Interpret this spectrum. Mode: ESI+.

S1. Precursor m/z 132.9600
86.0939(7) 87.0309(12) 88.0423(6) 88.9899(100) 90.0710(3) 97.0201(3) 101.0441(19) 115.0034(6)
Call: Reads as inorganic or metal-containing ion. This scan alone may not settle the call. Confidence 0.78. Retention 7 s.

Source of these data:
MS platform: LTQ Orbitrap Velos (Thermo Scientific)
Study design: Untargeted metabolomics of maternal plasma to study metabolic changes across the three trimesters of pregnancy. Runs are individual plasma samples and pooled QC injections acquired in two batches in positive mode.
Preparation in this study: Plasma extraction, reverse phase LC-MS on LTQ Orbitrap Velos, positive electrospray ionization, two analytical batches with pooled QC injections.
Run details: run type: pooled QC
Project: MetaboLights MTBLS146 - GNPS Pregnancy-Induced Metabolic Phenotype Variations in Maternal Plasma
Keywords: Homo sapiens
Accession: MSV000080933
